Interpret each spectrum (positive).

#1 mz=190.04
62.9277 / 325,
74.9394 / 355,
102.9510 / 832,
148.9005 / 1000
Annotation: Likely inorganic or metal-containing ion. This scan alone may not settle the call. Confidence 0.78. RT 17.8 min.

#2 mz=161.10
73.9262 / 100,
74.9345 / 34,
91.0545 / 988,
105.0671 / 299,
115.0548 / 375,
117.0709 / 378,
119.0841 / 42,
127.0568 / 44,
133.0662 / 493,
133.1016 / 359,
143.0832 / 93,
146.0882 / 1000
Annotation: No annotation. RT 17.8 min.

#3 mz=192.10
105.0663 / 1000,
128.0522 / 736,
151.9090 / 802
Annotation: Likely inorganic or metal-containing ion. This scan alone may not settle the call. Confidence 0.78. RT 18.0 min.

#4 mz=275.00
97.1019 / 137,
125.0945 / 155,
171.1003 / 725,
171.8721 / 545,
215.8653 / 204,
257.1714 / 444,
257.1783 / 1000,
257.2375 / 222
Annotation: Likely inorganic or metal-containing ion. This scan alone may not settle the call. Confidence 0.78. RT 17.8 min.

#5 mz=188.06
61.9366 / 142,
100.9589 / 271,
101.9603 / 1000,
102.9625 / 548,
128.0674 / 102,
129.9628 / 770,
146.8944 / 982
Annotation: Likely inorganic or metal-containing ion. Confidence 0.80. RT 17.9 min.

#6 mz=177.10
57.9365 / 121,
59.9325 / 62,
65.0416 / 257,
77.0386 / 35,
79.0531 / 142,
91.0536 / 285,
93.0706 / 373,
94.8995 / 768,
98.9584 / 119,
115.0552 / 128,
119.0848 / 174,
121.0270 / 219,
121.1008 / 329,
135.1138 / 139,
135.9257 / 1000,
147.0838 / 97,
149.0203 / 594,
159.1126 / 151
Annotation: By mass alone: 121.1008 C9H13+. RT 17.9 min.

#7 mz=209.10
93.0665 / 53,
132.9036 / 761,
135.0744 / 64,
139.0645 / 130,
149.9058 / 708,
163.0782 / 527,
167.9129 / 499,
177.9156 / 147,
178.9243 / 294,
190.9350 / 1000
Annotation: Likely inorganic or metal-containing ion. Confidence 0.80. RT 18.0 min.

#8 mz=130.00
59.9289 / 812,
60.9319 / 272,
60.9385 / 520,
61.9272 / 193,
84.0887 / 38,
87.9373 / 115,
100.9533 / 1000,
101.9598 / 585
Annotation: Likely inorganic or metal-containing ion. Confidence 0.80. RT 18.0 min.

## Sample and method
Species: Mus musculus
MS platform: ABI Sciex 5600 TripleTOF
Study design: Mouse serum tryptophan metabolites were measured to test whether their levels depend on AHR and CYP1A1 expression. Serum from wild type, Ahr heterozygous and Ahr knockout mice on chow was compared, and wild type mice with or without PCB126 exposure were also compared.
This injection: genotype: Ahr knockout (Ahr-/-); material: serum; treatment: none (chow diet); chromatography: Reversed phase; ACQUITY UPLC BEH C18 (100 x 2.1mm,1.7um)
Project: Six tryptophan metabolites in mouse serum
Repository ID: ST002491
